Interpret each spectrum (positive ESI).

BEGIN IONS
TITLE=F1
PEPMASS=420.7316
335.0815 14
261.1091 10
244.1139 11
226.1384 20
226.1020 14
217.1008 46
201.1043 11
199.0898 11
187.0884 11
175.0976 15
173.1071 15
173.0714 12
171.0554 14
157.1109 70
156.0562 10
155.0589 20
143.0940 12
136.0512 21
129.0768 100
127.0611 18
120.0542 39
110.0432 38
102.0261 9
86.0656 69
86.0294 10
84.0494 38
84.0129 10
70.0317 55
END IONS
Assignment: By mass alone: 173.1071 C11H13N2+. No formula scored well. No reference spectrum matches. Elutes at 2.3 min.

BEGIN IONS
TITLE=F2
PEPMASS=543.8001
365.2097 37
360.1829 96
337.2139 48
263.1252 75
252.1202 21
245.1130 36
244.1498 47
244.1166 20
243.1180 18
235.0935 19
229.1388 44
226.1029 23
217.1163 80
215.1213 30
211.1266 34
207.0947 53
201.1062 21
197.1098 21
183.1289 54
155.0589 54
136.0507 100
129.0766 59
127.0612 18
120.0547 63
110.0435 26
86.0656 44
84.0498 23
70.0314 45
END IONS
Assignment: No formula scored well. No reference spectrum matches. Elutes at 3.0 min.

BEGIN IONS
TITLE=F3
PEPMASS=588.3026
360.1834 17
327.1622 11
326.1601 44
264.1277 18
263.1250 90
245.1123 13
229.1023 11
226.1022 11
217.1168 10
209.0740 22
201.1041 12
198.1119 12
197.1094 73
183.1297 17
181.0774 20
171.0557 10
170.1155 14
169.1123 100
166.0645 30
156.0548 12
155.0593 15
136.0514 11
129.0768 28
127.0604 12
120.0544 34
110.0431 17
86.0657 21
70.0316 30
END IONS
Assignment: By mass alone: 156.0548 C9H6N3+. No formula scored well. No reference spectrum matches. Elutes at 2.8 min.

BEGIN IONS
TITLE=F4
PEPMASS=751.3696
751.3685 79 C38H51N6O10+ (precursor)
588.3018 11 C29H42N5O8+
491.2367 5
490.2336 31
489.2308 100 C19H33N6O9+
462.2377 7
461.2348 20 C18H33N6O8+
392.1740 13
374.1630 11
361.1858 7
360.1836 31
342.1718 13 C21H20N5+
327.1638 11
326.1609 62
264.1285 16
263.1252 86 C11H15N6O2+
262.1124 10
261.1096 58 C11H13N6O2+
234.1160 6
233.1127 37 C9H17N2O5+
209.0745 16
197.1099 32
181.0773 8
169.1124 29
166.0647 30 C12H8N+
136.0512 21 C6H6N3O+
120.0542 6
70.0316 10
END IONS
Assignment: Best ion formula, uncertain: C38H51N6O10+. The call may need more than this one scan. Elutes at 3.0 min.
Chance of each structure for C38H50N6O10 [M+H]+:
  CC(C)C(NC(=O)C1CCCN1C(=O)C(N)Cc1ccc(O)cc1)C(=O)NC(CCC(=O)O)C(=O)N1CCCC1C(=O)NC(Cc1ccccc1)C(=O)O: 0.49
  other: 0.51

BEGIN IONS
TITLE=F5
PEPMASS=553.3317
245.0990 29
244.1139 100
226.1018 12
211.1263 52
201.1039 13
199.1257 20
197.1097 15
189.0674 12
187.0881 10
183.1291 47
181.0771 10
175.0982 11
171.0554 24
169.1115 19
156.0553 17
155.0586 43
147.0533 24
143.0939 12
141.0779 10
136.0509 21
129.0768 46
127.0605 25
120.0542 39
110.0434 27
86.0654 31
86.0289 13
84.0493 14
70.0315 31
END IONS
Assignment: By mass alone: 156.0553 C9H6N3+. No formula scored well. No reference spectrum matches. Elutes at 2.6 min.

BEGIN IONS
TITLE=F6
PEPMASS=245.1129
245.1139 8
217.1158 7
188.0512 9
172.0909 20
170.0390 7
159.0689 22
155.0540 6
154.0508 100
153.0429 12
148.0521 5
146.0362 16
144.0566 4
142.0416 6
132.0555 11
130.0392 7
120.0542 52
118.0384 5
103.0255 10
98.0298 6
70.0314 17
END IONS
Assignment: By mass alone: 132.0555 C7H6N3+, 130.0392 C7H4N3+. No formula scored well. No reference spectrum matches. Elutes at 2.7 min.

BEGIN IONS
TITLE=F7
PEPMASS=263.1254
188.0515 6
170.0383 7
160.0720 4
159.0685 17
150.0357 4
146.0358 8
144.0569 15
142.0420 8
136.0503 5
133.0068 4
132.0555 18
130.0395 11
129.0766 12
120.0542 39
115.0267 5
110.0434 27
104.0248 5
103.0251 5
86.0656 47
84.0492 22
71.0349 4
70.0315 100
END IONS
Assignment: By mass alone: 132.0555 C7H6N3+, 130.0395 C7H4N3+. No formula scored well. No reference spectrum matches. Elutes at 0.6 min.

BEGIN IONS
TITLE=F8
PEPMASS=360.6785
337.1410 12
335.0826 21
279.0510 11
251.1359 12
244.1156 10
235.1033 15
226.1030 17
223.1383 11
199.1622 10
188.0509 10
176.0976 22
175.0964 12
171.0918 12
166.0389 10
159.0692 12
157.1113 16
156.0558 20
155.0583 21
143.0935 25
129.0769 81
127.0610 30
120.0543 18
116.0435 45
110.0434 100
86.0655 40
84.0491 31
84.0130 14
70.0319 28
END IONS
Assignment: No formula scored well. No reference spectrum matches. Elutes at 1.2 min.

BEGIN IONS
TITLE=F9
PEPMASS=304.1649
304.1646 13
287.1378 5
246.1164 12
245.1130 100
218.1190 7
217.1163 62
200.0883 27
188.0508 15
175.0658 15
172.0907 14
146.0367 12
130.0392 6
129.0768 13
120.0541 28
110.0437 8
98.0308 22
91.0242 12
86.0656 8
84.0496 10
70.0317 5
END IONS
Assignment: Likely magnesium adduct ion: MgC14H29O3Cl+. Elutes at 0.7 min.

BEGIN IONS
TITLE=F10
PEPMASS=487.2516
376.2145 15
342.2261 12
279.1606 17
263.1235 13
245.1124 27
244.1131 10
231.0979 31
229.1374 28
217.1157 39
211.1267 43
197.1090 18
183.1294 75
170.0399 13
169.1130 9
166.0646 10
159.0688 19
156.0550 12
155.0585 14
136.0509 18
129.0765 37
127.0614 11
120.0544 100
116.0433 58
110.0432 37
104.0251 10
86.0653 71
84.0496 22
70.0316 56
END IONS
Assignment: By mass alone: 156.0550 C9H6N3+. No formula scored well. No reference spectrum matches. Elutes at 3.3 min.

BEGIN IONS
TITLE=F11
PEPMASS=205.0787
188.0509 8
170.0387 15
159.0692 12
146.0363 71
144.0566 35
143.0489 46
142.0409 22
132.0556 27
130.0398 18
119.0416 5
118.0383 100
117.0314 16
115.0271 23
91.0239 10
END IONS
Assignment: No formula scored well. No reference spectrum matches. Elutes at 0.5 min.

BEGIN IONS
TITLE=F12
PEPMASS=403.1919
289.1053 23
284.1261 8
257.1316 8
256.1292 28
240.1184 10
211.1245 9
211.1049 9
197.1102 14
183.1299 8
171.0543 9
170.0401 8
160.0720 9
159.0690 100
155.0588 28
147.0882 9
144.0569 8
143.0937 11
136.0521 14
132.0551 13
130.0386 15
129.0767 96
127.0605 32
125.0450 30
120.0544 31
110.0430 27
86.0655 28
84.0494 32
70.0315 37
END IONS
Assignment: By mass alone: 132.0551 C7H6N3+. No formula scored well. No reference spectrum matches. Elutes at 1.5 min.

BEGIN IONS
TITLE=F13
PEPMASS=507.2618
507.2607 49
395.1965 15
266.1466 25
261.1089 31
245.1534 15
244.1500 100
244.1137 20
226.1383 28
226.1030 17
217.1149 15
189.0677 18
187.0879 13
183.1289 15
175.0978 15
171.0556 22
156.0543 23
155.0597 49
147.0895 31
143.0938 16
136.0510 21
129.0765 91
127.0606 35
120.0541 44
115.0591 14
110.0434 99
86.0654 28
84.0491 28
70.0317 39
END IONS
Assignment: No formula scored well. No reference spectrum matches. Elutes at 2.4 min.

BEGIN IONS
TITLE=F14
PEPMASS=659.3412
659.3410 27 C32H47N6O9+ (precursor)
492.2500 5
491.2466 15 C19H35N6O9+
345.1755 20
344.1726 100 C17H22N5O3+
326.1611 6
316.1550 10
298.1432 7 C18H20NO3+
247.1140 8 C7H15N6O4+
245.1114 9
229.1022 16
228.0896 6
227.0864 46
217.1167 9
199.0893 23
169.0760 37 C11H9N2+
141.0783 22
120.0544 14
70.0317 7
END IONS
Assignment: Best ion formula, uncertain: C32H47N6O9+. The call may need more than this one scan. Elutes at 2.9 min.
Chance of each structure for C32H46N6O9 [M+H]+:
  CC(N)C(=O)N1CCCC1C(=O)NC(Cc1ccccc1)C(=O)N1CCCC1C(=O)NC(CCC(=O)O)C(=O)NC(C(=O)O)C(C)C (in silico): 0.15
  other: 0.85

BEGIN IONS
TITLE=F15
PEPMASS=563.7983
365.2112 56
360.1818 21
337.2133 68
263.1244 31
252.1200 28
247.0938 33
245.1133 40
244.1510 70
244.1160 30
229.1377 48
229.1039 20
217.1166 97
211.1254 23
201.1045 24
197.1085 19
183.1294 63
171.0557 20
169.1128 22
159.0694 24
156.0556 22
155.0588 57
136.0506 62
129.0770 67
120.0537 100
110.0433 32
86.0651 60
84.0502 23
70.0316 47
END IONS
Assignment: By mass alone: 156.0556 C9H6N3+. No formula scored well. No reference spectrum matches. Elutes at 3.2 min.

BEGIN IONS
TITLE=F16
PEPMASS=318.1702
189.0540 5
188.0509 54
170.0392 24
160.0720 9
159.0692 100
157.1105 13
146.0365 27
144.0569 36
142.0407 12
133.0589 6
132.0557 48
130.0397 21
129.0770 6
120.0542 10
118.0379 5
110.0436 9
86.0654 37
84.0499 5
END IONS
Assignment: By mass alone: 132.0557 C7H6N3+, 130.0397 C7H4N3+. No formula scored well. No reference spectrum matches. Elutes at 2.7 min.

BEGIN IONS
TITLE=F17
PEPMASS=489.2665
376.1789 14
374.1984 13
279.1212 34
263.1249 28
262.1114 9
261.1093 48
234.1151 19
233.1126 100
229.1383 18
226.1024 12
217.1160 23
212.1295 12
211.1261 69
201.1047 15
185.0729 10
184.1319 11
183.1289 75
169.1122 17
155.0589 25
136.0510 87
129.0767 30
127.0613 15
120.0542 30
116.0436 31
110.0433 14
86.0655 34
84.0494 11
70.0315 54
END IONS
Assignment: No formula scored well. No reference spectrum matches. Elutes at 2.7 min.

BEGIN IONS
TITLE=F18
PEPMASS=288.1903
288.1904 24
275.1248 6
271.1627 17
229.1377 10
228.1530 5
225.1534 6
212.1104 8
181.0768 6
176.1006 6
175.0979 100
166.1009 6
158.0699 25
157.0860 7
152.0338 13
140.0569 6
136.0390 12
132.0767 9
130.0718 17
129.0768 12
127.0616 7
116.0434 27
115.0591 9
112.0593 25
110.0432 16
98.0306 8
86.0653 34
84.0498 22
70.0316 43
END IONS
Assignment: Neutral losses: NH3 to 271.1627. By mass alone: 157.0860 C8H13O3+. No formula scored well. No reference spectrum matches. Elutes at 0.3 min.

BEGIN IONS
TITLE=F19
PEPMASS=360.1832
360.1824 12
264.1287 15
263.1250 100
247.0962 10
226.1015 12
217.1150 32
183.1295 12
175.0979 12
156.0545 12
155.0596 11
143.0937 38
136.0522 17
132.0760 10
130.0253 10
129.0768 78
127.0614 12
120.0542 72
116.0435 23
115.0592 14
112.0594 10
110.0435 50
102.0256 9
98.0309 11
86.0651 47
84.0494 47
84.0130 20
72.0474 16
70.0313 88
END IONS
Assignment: No formula scored well. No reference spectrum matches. Elutes at 2.3 min.

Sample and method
Species: Paenibacillus
Instrument: impact HD
Preparation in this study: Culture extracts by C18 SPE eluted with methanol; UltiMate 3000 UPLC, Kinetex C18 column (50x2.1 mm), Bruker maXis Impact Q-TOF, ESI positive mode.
Sample metadata: treatment: coffee extract; material: bacterial culture extract; medium: Nutrient Broth; time: 48 h
Data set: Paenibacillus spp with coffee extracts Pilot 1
